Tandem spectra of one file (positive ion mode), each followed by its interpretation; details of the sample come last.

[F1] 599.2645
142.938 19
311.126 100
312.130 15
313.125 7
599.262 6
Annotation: Ion formula probably C34H37N4O6+. What was isolated is the M+2 isotope of that ion. (p = 0.64). RT 347 s.

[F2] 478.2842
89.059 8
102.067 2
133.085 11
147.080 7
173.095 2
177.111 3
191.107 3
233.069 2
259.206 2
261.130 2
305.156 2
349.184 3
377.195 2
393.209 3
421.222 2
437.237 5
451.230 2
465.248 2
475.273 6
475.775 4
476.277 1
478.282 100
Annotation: By mass alone: 89.059 C4H9O2+. Often a marker: 89.059 (polyethylene glycol unit); isomers are possible. RT 367 s.

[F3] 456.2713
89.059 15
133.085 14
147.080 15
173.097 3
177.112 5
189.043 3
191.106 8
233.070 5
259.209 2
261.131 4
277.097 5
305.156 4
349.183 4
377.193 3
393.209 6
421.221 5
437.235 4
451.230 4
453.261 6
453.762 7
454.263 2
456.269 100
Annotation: Tentative formulas, best first: C20H43NO8P+ 0.15. By mass alone: 89.059 C4H9O2+. Often a marker: 89.059 (polyethylene glycol unit); isomers are possible. RT 368 s.

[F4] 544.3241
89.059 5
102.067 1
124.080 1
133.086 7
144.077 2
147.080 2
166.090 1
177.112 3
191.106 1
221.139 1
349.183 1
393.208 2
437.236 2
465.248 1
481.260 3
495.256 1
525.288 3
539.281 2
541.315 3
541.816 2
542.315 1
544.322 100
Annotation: By mass alone: 89.059 C4H9O2+. Often a marker: 89.059 (polyethylene glycol unit); isomers are possible. RT 369 s.

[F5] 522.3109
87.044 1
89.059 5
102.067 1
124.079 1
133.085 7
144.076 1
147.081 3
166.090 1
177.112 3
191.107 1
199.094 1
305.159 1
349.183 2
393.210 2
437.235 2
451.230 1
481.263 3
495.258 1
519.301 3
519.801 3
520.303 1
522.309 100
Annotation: By mass alone: 89.059 C4H9O2+, 87.044 C4H7O2+. Often a marker: 89.059 (polyethylene glycol unit); isomers are possible. RT 369 s.

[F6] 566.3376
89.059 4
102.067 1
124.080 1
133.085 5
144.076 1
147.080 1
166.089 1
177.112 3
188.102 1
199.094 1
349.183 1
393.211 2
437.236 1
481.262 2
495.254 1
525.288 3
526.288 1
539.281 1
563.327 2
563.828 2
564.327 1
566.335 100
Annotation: By mass alone: 89.059 C4H9O2+. Often a marker: 89.059 (polyethylene glycol unit); isomers are possible. RT 370 s.

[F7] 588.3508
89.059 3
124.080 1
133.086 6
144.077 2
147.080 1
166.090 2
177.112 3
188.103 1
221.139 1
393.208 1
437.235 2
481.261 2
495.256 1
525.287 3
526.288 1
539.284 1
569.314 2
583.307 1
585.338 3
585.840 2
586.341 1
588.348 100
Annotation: By mass alone: 89.059 C4H9O2+. Often a marker: 89.059 (polyethylene glycol unit); isomers are possible. RT 370 s.

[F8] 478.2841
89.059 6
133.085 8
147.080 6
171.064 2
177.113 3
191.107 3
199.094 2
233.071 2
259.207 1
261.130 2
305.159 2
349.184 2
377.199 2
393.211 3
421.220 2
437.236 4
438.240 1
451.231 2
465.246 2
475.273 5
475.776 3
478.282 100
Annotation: By mass alone: 89.059 C4H9O2+. Often a marker: 89.059 (polyethylene glycol unit); isomers are possible. RT 370 s.

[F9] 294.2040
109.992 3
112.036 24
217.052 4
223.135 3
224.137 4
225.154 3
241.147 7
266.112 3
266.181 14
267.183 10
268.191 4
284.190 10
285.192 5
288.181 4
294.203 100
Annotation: Likely N-Dodecanoyl-N-methylglycine, CCCCCCCCCCCC(=O)N(C)CC(=O)O or a close isomer (C15H29NO3, [M+Na]+). RT 372 s.

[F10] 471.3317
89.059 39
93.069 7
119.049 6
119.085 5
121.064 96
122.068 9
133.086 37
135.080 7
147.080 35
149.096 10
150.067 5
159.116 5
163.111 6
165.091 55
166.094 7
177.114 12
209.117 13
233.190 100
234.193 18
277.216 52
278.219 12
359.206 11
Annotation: Tentatively CC(C)(C)CC(C)(C)c1ccc(OCCOCCOCCOCCOCCOCCO)cc1 (C26H46O7, [M+H]+). Class: Benzene and substituted derivatives. (p = 0.64). RT 396 s.
Chance of each structure for C26H46O7 [M+H]+: CC(C)(C)CC(C)(C)c1ccc(OCCOCCOCCOCCOCCOCCO)cc1 (64%) | not listed (36%)
Assigned peaks: 93.069: C7H9+ | 119.049: C8H7O+ | 119.085: C9H11+ | 121.064: C8H9O+ | 135.080: C9H11O+ | 147.080: C10H11O+ | 149.096: C10H13O+ | 159.116: C12H15+ | 163.111: C11H15O+ | 165.091: C10H13O2+ | 209.117: C12H17O3+ | 233.190: C16H25O+ | 277.216: C18H29O2+ | 359.206: C18H31O7+

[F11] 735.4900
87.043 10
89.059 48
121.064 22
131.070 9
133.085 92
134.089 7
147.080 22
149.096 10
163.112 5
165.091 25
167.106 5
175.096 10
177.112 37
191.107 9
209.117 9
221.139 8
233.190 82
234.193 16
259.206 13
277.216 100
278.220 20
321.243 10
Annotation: [M+H]+ of C38H70O13; a weak lead is CCCCCCCCc1ccc(OCCOCCOCCOCCOCCOCCOCCOCCOCCOCCOCCOCCO)cc1 or something close to it. (p = 0.51). RT 398 s.
Chance of each structure for C38H70O13 [M+H]+: CC(C)(C)CC(C)(C)c1ccc(OCCOCCOCCOCCOCCOCCOCCOCCOCCOCCOCCOCCO)cc1 (30%) | CCCCCCCCc1ccc(OCCOCCOCCOCCOCCOCCOCCOCCOCCOCCOCCOCCO)cc1 (16%) | not listed (54%)
Assigned peaks: 87.043: C4H7O2+ | 89.059: C4H9O2+ | 121.064: C8H9O+ | 131.070: C6H11O3+ | 133.085: C6H13O3+ | 147.080: C10H11O+ | 149.096: C10H13O+ | 163.112: C11H15O+ | 165.091: C10H13O2+ | 167.106: C10H15O2+ | 175.096: C8H15O4+ | 177.112: C8H17O4+ | 191.107: C12H15O2+ | 209.117: C12H17O3+ | 221.139: C10H21O5+ | 233.190: C16H25O+ | 259.206: C18H27O+ | 277.216: C18H29O2+ | 321.243: C20H33O3+

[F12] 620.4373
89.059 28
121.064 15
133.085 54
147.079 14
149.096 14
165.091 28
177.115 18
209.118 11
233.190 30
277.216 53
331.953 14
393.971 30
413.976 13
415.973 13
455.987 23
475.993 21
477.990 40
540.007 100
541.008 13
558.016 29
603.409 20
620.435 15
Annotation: The ion is C32H62NO10+. RT 404 s.

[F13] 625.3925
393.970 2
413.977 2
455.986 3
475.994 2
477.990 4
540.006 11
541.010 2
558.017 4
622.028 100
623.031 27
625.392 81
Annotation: The ion is C32H58NaO10+. This ion alone may not settle the call. Much of the strong signal is not assigned to this ion. RT 410 s.

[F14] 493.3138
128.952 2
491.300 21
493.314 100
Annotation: Ion formula probably C26H46NaO7+. This scan alone may not settle the call. RT 433 s.

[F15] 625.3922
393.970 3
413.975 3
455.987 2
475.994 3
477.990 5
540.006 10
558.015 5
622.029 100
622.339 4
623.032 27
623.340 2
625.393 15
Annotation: Ion formula probably C32H58NaO10+. This ion alone may not settle the call. Much of the strong signal is not assigned to this ion. RT 441 s.

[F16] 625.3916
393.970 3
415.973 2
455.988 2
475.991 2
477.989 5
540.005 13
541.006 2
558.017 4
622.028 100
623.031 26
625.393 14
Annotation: The ion is C32H58NaO10+. This ion alone may not settle the call. Much of the strong signal is not assigned to this ion. RT 443 s.

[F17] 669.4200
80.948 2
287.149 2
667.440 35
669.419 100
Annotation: The ion is C34H62NaO11+. This ion alone may not settle the call. RT 444 s.

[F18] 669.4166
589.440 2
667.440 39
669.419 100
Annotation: The ion is C34H62NaO11+. This ion alone may not settle the call. RT 447 s.

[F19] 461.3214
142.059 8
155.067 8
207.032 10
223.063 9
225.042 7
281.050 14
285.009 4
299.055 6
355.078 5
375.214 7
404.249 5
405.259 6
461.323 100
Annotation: The ion is C26H46NaO5+. This scan alone may not settle the call. RT 455 s.

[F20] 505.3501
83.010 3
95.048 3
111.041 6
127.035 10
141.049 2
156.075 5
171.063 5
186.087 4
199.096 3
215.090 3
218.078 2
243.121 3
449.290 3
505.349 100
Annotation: C28H50NaO6+; most likely C28H50O6 as [M+Na]+. No structure assigned. (p = 0.71). RT 455 s.
Assigned peaks: 83.010: C2H4NaO2+ | 95.048: C6H7O+ | 111.041: C4H8NaO2+ | 127.035: C4H8NaO3+ | 171.063: C6H12NaO4+ | 199.096: C10H15O4+ | 215.090: C10H15O5+ | 505.349: C28H50NaO6+ (precursor)

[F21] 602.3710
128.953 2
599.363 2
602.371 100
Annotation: Ion formula probably C27H56NO13+. This scan alone may not settle the call. RT 483 s.

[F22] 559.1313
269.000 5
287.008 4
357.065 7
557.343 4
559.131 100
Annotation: Likely siloxane background ion. This scan alone may not settle the call. (p = 0.93). RT 495 s.

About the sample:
Species: Homo sapiens
Acquired on: maXis
Study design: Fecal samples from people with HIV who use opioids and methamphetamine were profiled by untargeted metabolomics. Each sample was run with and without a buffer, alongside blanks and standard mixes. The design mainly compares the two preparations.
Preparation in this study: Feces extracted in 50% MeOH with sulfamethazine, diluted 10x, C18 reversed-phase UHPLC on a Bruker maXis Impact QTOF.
Run details: extract: 50% methanol; clinical group: HIV infection with opioid and methamphetamine addiction; material: feces; treatment: with buffer; method: C18 RP-UHPLC, Bruker maXis Impact
Study: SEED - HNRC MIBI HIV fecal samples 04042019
